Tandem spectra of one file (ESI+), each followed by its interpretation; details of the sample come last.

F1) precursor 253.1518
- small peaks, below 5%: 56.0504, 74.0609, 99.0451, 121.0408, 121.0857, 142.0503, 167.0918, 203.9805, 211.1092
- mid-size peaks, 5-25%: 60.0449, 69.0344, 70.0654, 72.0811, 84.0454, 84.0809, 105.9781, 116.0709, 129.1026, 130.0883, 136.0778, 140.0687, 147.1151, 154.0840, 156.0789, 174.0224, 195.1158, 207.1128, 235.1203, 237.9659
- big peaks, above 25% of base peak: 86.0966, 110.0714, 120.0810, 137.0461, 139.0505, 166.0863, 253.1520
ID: C11H22N2NaO3+; most likely C11H22N2O3 as [M+Na]+. No structure assigned. Likely class: Carboxylic acids and derivatives. Another ion of the same compound would help confirm this. Estimated probability 0.79. Observed at 0.8 min.
Fragment ions: 56.0504 C3H6N+; 60.0449 C2H6NO+; 69.0344 C4H5O+; 70.0654 C4H8N+; 72.0811 C4H10N+; 74.0609 C3H8NO+; 84.0454 C4H6NO+; 84.0809 C5H10N+; 86.0966 C5H12N+; 99.0451 C5H7O2+; 116.0709 C5H10NO2+; 120.0810 C8H10N+; 129.1026 C6H13N2O+; 140.0687 C5H11NNaO2+; 142.0503 C6H8NO3+; 154.0840 C6H13NNaO2+ loss of C5H9NO; 166.0863 C9H12NO2+ loss of C2H10NNaO; 253.1520 C11H22N2NaO3+ (precursor)

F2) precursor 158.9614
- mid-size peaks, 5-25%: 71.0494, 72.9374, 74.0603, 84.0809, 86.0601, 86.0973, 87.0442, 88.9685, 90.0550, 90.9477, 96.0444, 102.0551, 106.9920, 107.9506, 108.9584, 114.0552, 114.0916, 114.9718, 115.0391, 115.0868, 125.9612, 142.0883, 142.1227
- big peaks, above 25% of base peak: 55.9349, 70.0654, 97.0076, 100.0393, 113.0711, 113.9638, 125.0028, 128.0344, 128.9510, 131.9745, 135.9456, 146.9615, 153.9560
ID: Likely iron adduct ion: FeC3H5NO3+. Estimated probability 0.96. Observed at 0.8 min.

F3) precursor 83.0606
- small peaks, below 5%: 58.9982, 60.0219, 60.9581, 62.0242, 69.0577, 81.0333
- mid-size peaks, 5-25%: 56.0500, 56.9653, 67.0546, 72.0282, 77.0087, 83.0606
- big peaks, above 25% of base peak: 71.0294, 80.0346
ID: Ion formula C4H7N2+; adduct and structure open. Possibly formed in the source. Some main peaks are unassigned, so the spectrum may be mixed. Observed at 0.8 min.

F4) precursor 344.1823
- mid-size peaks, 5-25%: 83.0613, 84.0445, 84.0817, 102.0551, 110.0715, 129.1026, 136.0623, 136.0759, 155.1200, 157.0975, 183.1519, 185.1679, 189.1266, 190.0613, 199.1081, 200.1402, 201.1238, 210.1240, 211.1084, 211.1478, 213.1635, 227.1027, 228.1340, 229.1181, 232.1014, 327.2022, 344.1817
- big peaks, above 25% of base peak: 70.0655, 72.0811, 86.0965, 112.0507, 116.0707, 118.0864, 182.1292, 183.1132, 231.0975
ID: [M+H]+ of C15H25N3O6; a weak lead is Leu-Asp-Pro, CC(C)CC(N)C(=O)NC(CC(=O)O)C(=O)N1CCCC1C(=O)O or something close to it. Estimated probability 0.52. Observed at 0.9 min.
Fragment ions: 70.0655 C4H8N+; 72.0811 C4H10N+; 83.0613 C4H7N2+; 84.0445 C4H6NO+; 84.0817 C5H10N+; 86.0965 C5H12N+; 102.0551 C4H8NO2+; 110.0715 C5H8N3+; 112.0507 C4H6N3O+; 116.0707 C5H10NO2+; 118.0864 C5H12NO2+; 129.1026 C6H13N2O+; 136.0759 C8H10NO+; 157.0975 C7H13N2O2+; 182.1292 C9H16N3O+; 183.1132 C9H15N2O2+; 189.1266 C13H17O+; 199.1081 C9H15N2O3+; 200.1402 C9H18N3O2+; 201.1238 C9H17N2O3+; 210.1240 C10H16N3O2+; 211.1084 C10H15N2O3+; 227.1027 C10H15N2O4+; 228.1340 C10H18N3O3+; 229.1181 C10H17N2O4+; 231.0975 C9H15N2O5+; 344.1817 C15H26N3O6+ (precursor)
Chance of each structure for C15H25N3O6 [M+H]+: Leu-Asp-Pro, CC(C)CC(N)C(=O)NC(CC(=O)O)C(=O)N1CCCC1C(=O)O, p=18%; Ile-Asp-Pro, CCC(C)C(N)C(=O)NC(CC(=O)O)C(=O)N1CCCC1C(=O)O, p=8%; other, p=74%

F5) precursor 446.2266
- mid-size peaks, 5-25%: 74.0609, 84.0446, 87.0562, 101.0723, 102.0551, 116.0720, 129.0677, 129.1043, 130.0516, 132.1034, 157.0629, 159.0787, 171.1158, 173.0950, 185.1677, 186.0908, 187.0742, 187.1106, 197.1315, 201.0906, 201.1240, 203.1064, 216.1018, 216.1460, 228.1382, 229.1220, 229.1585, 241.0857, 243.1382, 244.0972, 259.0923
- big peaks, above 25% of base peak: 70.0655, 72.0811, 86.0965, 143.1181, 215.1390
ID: C18H32N5O8+; most likely C18H31N5O8 as [M+H]+. No structure assigned. A better scan would help confirm this. Estimated probability 0.79. Observed at 0.9 min.
Fragment ions: 70.0655 C4H8N+; 72.0811 C4H10N+; 74.0609 C3H8NO+; 84.0446 C4H6NO+; 86.0965 C5H12N+; 87.0562 C3H7N2O+; 101.0723 C4H9N2O+; 102.0551 C4H8NO2+; 143.1181 C7H15N2O+; 171.1158 C13H15+; 186.0908 C12H12NO+; 197.1315 C15H17+; 201.0906 C13H13O2+; 201.1240 C9H17N2O3+; 203.1064 C13H15O2+; 215.1390 C10H19N2O3+; 216.1018 C13H14NO2+; 216.1460 C8H18N5O2+; 228.1382 C15H18NO+; 229.1220 C15H17O2+; 241.0857 C15H13O3+; 244.0972 C14H14NO3+; 259.0923 C10H15N2O6+
Chance of each structure for C18H31N5O8 [M+H]+: CC(C)C(NC(=O)C(NC(=O)C(CC(N)=O)NC(=O)C(N)CC(=O)O)C(C)C)C(=O)O (in silico), p=13%; other, p=87%

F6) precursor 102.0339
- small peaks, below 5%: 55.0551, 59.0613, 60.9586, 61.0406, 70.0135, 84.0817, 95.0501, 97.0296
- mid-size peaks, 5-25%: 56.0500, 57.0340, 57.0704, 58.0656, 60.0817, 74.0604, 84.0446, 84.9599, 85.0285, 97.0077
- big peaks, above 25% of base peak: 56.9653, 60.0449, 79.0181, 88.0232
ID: No confident formula. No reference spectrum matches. Observed at 1.0 min.

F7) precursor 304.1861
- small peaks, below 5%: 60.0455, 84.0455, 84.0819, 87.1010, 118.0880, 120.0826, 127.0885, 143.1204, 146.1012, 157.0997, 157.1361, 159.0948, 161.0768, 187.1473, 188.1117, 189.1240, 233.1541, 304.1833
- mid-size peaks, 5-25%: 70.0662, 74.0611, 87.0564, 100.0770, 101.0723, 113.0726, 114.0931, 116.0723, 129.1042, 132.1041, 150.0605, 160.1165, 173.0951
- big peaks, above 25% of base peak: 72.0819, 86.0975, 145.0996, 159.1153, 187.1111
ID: Ion formula C13H26N3O5+; adduct and structure open. A better scan would help confirm this. Observed at 1.0 min.

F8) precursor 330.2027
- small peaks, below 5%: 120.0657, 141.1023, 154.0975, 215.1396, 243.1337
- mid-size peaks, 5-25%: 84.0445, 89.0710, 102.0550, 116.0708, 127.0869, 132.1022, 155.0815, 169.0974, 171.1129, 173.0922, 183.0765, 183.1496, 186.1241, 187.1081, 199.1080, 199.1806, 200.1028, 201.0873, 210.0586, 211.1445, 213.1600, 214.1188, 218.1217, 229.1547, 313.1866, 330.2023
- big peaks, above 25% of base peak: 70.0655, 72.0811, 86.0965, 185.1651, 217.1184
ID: C15H28N3O5+; most likely C15H27N3O5 as [M+H]+. No structure assigned. Estimated probability 0.84. Observed at 1.0 min.
Fragment ions: 70.0655 C4H8N+; 72.0811 C4H10N+; 84.0445 C4H6NO+; 86.0965 C5H12N+; 89.0710 C3H9N2O+; 102.0550 C4H8NO2+; 116.0708 C5H10NO2+; 120.0657 C4H10NO3+; 127.0869 C6H11N2O+; 132.1022 C6H14NO2+; 141.1023 C7H13N2O+; 154.0975 C7H12N3O+; 155.0815 C7H11N2O2+; 169.0974 C8H13N2O2+; 171.1129 C8H15N2O2+; 173.0922 C7H13N2O3+; 183.0765 C8H11N2O3+; 183.1496 C10H19N2O+; 185.1651 C10H21N2O+; 186.1241 C8H16N3O2+; 187.1081 C8H15N2O3+; 199.1080 C9H15N2O3+; 199.1806 C11H23N2O+; 200.1028 C8H14N3O3+; 201.0873 C8H13N2O4+; 211.1445 C11H19N2O2+; 213.1600 C11H21N2O2+; 214.1188 C9H16N3O3+; 215.1396 C10H19N2O3+; 217.1184 C9H17N2O4+; 229.1547 C11H21N2O3+; 243.1337 C11H19N2O4+ loss of C4H9NO; 330.2023 C15H28N3O5+ (precursor)

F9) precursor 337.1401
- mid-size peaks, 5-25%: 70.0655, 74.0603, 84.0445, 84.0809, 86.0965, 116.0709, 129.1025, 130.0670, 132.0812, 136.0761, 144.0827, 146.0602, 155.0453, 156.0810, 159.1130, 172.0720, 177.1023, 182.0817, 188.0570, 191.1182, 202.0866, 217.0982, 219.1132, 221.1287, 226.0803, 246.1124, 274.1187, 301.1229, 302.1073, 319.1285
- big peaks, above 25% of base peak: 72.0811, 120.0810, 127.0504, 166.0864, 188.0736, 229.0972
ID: C16H21N2O6+; most likely C16H20N2O6 as [M+H]+. No structure assigned. Estimated probability 0.77. Observed at 1.0 min.
Fragment ions: 70.0655 C4H8N+; 72.0811 C4H10N+; 74.0603 C3H8NO+; 84.0445 C4H6NO+; 84.0809 C5H10N+; 86.0965 C5H12N+; 116.0709 C5H10NO2+; 120.0810 C8H10N+; 127.0504 C5H7N2O2+; 129.1025 C6H13N2O+; 132.0812 C9H10N+; 136.0761 C8H10NO+; 146.0602 C9H8NO+; 155.0453 C6H7N2O3+; 156.0810 C11H10N+; 159.1130 C7H15N2O2+; 166.0864 C9H12NO2+; 177.1023 C10H13N2O+; 182.0817 C9H12NO3+; 191.1182 C11H15N2O+; 202.0866 C12H12NO2+; 217.0982 C12H13N2O2+; 219.1132 C12H15N2O2+; 221.1287 C12H17N2O2+; 229.0972 C13H13N2O2+; 246.1124 C14H16NO3+ loss of C2H5NO3; 319.1285 C16H19N2O5+ loss of H2O

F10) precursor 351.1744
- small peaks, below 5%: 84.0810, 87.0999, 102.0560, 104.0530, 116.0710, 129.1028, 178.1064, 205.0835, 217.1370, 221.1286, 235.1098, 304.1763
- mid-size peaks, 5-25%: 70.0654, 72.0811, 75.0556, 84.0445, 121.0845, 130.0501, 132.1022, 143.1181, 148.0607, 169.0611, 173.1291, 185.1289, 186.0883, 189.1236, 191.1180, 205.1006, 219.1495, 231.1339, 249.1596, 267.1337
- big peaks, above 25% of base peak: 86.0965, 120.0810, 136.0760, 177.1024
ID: C14H27N2O8+; most likely C14H26N2O8 as [M+H]+. No structure assigned. A better scan would help confirm this. Estimated probability 0.86. Observed at 1.0 min.
Fragment ions: 70.0654 C4H8N+; 72.0811 C4H10N+; 75.0556 C2H7N2O+; 84.0445 C4H6NO+; 84.0810 C5H10N+; 86.0965 C5H12N+; 120.0810 C8H10N+; 130.0501 C5H8NO3+; 132.1022 C6H14NO2+; 136.0760 C8H10NO+; 143.1181 C7H15N2O+; 148.0607 C5H10NO4+; 169.0611 C7H9N2O3+; 173.1291 C8H17N2O2+; 177.1024 C10H13N2O+; 185.1289 C9H17N2O2+; 189.1236 C8H17N2O3+; 191.1180 C11H15N2O+; 219.1495 C13H19N2O+; 231.1339 C10H19N2O4+; 267.1337 C13H19N2O4+ loss of CH8O4

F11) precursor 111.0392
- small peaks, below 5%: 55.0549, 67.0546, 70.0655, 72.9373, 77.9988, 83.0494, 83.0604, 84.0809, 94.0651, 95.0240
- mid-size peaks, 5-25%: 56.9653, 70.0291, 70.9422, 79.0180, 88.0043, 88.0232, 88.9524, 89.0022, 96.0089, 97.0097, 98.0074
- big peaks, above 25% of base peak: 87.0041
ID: No confident formula. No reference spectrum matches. Observed at 1.0 min.

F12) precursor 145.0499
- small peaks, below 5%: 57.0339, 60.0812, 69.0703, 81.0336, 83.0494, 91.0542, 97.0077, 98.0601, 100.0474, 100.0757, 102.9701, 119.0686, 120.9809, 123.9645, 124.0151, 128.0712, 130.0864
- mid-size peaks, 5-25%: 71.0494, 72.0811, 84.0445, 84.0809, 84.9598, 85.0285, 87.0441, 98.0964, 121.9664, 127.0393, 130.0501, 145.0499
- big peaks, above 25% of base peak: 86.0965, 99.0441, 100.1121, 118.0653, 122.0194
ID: Precursor loses CH2O2 to 99.0441. Low-mass fragments fit 87.0441 C4H7O2+, 85.0285 C4H5O2+, 84.0445 C4H6NO+. No confident formula. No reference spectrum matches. Observed at 1.0 min.

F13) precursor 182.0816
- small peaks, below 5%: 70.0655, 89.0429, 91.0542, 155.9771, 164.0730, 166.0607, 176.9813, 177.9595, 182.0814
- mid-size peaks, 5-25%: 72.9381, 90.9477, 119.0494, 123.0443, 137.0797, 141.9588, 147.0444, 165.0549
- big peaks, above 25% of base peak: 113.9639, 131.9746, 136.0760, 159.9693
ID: Ion formula C9H12NO3+; adduct and structure open. Some main peaks are unassigned, so the spectrum may be mixed. Observed at 1.0 min.

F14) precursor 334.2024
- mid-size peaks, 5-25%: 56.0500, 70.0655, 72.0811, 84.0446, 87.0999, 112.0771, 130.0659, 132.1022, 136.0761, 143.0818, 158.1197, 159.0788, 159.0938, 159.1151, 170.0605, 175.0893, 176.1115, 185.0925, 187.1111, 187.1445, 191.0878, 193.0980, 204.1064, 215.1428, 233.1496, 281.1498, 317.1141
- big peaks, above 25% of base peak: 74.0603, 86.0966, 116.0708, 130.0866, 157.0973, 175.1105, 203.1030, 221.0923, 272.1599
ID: Low-mass fragments fit 130.0659 C9H8N+, 116.0708 C5H10NO2+, 86.0966 C5H12N+, 84.0446 C4H6NO+, 74.0603 C3H8NO+, 72.0811 C4H10N+, 70.0655 C4H8N+, 56.0500 C3H6N+. No confident formula. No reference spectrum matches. Observed at 1.1 min.

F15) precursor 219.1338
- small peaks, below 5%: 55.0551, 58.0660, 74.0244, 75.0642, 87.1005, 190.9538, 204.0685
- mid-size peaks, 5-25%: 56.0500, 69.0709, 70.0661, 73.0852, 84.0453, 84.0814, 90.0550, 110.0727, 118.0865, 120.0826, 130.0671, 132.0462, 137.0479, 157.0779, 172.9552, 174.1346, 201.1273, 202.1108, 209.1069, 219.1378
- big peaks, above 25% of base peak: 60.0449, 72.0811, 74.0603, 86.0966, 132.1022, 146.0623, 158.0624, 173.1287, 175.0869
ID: Ion formula C9H19N2O4+; adduct and structure open. Likely class: Carboxylic acids and derivatives. Possibly formed in the source. Estimated probability 1.00. Observed at 1.1 min.
Fragment ions: 56.0500 C3H6N+; 60.0449 C2H6NO+; 69.0709 C5H9+; 70.0661 C4H8N+; 72.0811 C4H10N+; 74.0603 C3H8NO+; 84.0453 C4H6NO+; 84.0814 C5H10N+; 86.0966 C5H12N+; 90.0550 C3H8NO2+; 118.0865 C5H12NO2+; 132.1022 C6H14NO2+ loss of C3H5NO2; 173.1287 C8H17N2O2+ loss of CH2O2

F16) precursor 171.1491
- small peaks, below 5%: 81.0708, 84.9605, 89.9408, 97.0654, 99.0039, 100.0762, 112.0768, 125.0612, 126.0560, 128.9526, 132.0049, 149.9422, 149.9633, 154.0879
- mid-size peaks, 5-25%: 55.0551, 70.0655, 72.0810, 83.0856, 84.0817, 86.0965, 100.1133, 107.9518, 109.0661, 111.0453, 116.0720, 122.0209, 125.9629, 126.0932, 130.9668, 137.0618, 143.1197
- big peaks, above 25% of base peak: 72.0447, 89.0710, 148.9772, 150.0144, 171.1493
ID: [M+H]+ of C9H18N2O; best candidate, uncertain: 3-Cyclohexyl-1,1-dimethylurea, CN(C)C(=O)NC1CCCCC1. Estimated probability 0.60. Observed at 1.1 min.
Fragment ions: 55.0551 C4H7+; 70.0655 C4H8N+; 72.0447 C3H6NO+ loss of C6H13N; 72.0810 C4H10N+ loss of C5H9NO; 81.0708 C6H9+ loss of C3H10N2O; 83.0856 C6H11+ loss of C3H8N2O; 84.0817 C5H10N+ loss of C4H9NO; 86.0965 C5H12N+ loss of C4H7NO; 89.0710 C3H9N2O+ loss of C6H10; 100.0762 C5H10NO+ loss of C4H9N; 100.1133 C6H14N+ loss of C3H5NO; 171.1493 C9H19N2O+ (precursor)
Chance of each structure for C9H18N2O [M+H]+: 3-Cyclohexyl-1,1-dimethylurea, CN(C)C(=O)NC1CCCCC1, p=60%; other, p=40%

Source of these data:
Species: Mus musculus
Mass spectrometer: Q-Exactive
Preparation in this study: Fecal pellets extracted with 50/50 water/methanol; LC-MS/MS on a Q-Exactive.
Genotype: LDLR knockout
Time: collection 2
Extract: 50/50 water/methanol
Material: feces
Treatment: intermittent hypoxia (IHH)
Latitude and longitude as deposited: 32.84 N, 117.26 W
Dose: 6 weeks
Setting: In chamber
Cage: 5
Medium: high-fat diet
Dataset: Mouse Fecal Metabolites
Keywords: Mouse, Fecal, Feces
